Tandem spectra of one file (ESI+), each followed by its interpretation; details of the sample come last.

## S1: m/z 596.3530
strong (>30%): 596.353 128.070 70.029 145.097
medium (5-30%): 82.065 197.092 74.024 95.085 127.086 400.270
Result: Low-mass fragments fit 95.085 C7H11+, 82.065 C5H8N+, 74.024 C2H4NO2+, 70.029 C3H4NO+. tR 511 s.

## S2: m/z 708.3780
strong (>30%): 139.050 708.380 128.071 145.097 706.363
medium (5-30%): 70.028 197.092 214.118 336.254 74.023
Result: Low-mass fragments fit 74.023 C2H4NO2+, 70.028 C3H4NO+. tR 528 s.

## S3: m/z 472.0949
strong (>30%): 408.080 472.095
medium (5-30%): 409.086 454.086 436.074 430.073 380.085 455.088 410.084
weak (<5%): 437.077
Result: Neutral losses: H2O to 454.086, 2 H2O to 436.074, CH2O2 + H2O to 408.080. Tentative formulas, best first: C25H18N3O5S+, score 0.18; C19H17F3N3O8+, score 0.13. tR 486 s.

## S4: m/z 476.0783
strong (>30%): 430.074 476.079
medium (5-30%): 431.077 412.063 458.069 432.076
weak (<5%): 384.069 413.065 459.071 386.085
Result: Neutral losses: CH2O2 to 430.074, CH2O2 + H2O to 412.063. Tentative formulas, best first: C16H18N3O14+, score 0.09. tR 505 s.

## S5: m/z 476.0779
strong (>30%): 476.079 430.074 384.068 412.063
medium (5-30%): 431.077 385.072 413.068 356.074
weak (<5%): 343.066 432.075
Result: Neutral losses: CH2O2 to 430.074, CH2O2 + H2O to 412.063. Tentative formulas, best first: C16H18N3O14+, score 0.10. tR 478 s.

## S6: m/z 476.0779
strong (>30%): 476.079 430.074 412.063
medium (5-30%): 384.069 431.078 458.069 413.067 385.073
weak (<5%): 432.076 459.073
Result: Neutral losses: H2O to 458.069, CH2O2 to 430.074, CH2O2 + H2O to 412.063. Tentative formulas, best first: C17H22N3O9S2+, score 0.15; C16H18N3O14+, score 0.11. tR 460 s.

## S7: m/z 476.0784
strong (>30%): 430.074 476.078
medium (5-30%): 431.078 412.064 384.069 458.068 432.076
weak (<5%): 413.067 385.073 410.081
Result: Neutral losses: CH2O2 to 430.074, CH2O2 + H2O to 412.064. tR 490 s.

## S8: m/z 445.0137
strong (>30%): 445.015 [C19H13N2O7S2+ precursor] 236.001 [C10H6NO4S+]
medium (5-30%): 192.011 [C9H6NO2S+] 371.015 [C17H11N2O4S2+] 164.016 [C8H6NOS+] 210.022 [C9H8NO3S+] 217.990 399.010 [C18H11N2O5S2+] 427.005 [C19H11N2O6S2+] 381.000
Result: Best ion formula, uncertain: C19H13N2O7S2+. (p = 0.67). tR 463 s.

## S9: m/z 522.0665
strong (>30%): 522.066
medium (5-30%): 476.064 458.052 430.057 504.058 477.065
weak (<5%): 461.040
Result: Neutral losses: H2O to 504.058, CH2O2 to 476.064, CH2O2 + H2O to 458.052. tR 512 s.

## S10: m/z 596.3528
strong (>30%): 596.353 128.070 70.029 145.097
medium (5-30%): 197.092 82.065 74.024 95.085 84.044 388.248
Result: Low-mass fragments fit 95.085 C7H11+, 84.044 C4H6NO+, 82.065 C5H8N+, 74.024 C2H4NO2+, 70.029 C3H4NO+. tR 512 s.

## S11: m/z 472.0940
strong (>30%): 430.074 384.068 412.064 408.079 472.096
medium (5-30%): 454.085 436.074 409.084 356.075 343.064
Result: Neutral losses: H2O to 454.085, 2 H2O to 436.074, CH2O2 + H2O to 408.079. Tentative formulas, best first: C25H18N3O5S+, score 0.26. tR 474 s.

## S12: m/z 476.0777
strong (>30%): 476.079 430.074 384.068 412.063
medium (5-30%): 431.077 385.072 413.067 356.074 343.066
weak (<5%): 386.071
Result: Neutral losses: CH2O2 to 430.074, CH2O2 + H2O to 412.063. Tentative formulas, best first: C16H18N3O14+, score 0.13. tR 475 s.

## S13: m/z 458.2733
strong (>30%): 90.055 [C3H8NO2+] 458.274 [C23H40NO8+ precursor] 368.279 [C21H38NO4+] 263.200 [C17H27O2+]
medium (5-30%): 121.101 [C9H13+] 95.085 [C7H11+] 81.070 [C6H9+] 412.268 [C22H38NO6+] 93.070 [C7H9+] 107.086 [C8H11+]
Result: Likely formula C23H39NO8 ([M+H]+, ion C23H40NO8+). (p = 0.85). tR 543 s.

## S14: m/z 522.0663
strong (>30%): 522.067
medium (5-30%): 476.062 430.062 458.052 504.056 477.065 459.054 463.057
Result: Neutral losses: H2O to 504.056, CH2O2 to 476.062, CH2O2 + H2O to 458.052. tR 515 s.

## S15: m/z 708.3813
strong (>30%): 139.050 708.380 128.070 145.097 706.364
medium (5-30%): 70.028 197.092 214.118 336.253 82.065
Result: Low-mass fragments fit 82.065 C5H8N+, 70.028 C3H4NO+. tR 526 s.

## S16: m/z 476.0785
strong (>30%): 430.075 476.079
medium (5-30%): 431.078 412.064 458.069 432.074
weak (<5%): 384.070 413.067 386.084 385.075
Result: Neutral losses: CH2O2 to 430.075, CH2O2 + H2O to 412.064. tR 508 s.

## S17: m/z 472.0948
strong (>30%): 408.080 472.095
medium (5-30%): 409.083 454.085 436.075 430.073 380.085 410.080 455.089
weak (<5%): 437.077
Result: Neutral losses: H2O to 454.085, 2 H2O to 436.075, CH2O2 + H2O to 408.080. Tentative formulas, best first: C19H17F3N3O8+, score 0.17. tR 489 s.

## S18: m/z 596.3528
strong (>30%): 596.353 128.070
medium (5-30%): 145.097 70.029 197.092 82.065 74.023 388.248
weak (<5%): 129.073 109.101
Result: Low-mass fragments fit 109.101 C8H13+, 82.065 C5H8N+, 74.023 C2H4NO2+, 70.029 C3H4NO+. tR 527 s.

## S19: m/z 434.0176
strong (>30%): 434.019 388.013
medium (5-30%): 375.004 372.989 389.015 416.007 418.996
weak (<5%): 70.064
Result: Neutral losses: H2O to 416.007, CH2O2 to 388.013. Low-mass fragments fit 70.064 C4H8N+. tR 508 s.

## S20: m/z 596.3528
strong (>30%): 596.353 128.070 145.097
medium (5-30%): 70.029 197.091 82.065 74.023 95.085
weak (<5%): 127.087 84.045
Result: Low-mass fragments fit 145.097 C6H13N2O2+, 127.087 C6H11N2O+, 95.085 C7H11+, 84.045 C4H6NO+, 82.065 C5H8N+, 74.023 C2H4NO2+, 70.029 C3H4NO+. tR 526 s.

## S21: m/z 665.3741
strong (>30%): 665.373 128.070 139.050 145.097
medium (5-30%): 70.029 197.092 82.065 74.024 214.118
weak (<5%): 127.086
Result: Low-mass fragments fit 82.065 C5H8N+, 74.024 C2H4NO2+, 70.029 C3H4NO+. tR 543 s.

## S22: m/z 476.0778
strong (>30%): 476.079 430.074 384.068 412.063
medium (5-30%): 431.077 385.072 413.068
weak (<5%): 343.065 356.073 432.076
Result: Neutral losses: CH2O2 to 430.074, CH2O2 + H2O to 412.063. Tentative formulas, best first: C16H18N3O14+, score 0.11. tR 476 s.

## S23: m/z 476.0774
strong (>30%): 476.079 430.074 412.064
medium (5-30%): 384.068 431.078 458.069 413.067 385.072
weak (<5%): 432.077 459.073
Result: Neutral losses: H2O to 458.069, CH2O2 to 430.074, CH2O2 + H2O to 412.064. Tentative formulas, best first: C16H18N3O14+, score 0.17. tR 463 s.

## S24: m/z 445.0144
strong (>30%): 445.015 [C19H13N2O7S2+ precursor] 236.001 [C10H6NO4S+]
medium (5-30%): 192.011 [C9H6NO2S+] 371.015 [C17H11N2O4S2+] 164.016 [C8H6NOS+] 217.991 210.021 [C9H8NO3S+] 427.005 [C19H11N2O6S2+] 399.010 [C18H11N2O5S2+] 380.999
Result: Best ion formula, uncertain: C19H13N2O7S2+. (p = 0.67). tR 447 s.

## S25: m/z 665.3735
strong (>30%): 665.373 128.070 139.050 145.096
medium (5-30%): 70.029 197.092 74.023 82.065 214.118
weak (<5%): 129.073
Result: Low-mass fragments fit 145.096 C6H13N2O2+, 82.065 C5H8N+, 74.023 C2H4NO2+, 70.029 C3H4NO+. tR 542 s.

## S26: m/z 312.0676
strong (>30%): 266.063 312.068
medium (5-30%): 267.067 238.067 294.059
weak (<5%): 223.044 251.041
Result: Neutral losses: CH2O2 to 266.063, C2H2O3 to 238.067. tR 483 s.

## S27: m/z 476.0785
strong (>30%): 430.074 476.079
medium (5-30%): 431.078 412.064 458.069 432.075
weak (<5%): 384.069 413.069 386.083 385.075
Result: Neutral losses: CH2O2 to 430.074, CH2O2 + H2O to 412.064. Tentative formulas, best first: C16H18N3O14+, score 0.09. tR 507 s.

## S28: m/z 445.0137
strong (>30%): 445.015 [C19H13N2O7S2+ precursor] 236.001 [C10H6NO4S+]
medium (5-30%): 192.011 [C9H6NO2S+] 164.016 [C8H6NOS+] 210.021 [C9H8NO3S+] 371.015 [C17H11N2O4S2+] 427.005 [C19H11N2O6S2+] 217.990 399.010 [C18H11N2O5S2+] 237.003
Result: Best ion formula, uncertain: C19H13N2O7S2+. (p = 0.67). tR 461 s.

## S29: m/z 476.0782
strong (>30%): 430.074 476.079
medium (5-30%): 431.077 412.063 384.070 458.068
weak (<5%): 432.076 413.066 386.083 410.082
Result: Neutral losses: CH2O2 to 430.074, CH2O2 + H2O to 412.063. tR 493 s.

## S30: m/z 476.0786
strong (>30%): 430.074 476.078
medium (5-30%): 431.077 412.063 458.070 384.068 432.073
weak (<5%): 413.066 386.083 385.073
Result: Neutral losses: CH2O2 to 430.074, CH2O2 + H2O to 412.063. tR 491 s.

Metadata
Species: Burkholderia cenocepacia
Acquired on: impact II
Strain: J2315
Method: positive mode, impact II
Genotype: wild type
Extract: C18 SPE
Medium: M9 minimal medium
Study: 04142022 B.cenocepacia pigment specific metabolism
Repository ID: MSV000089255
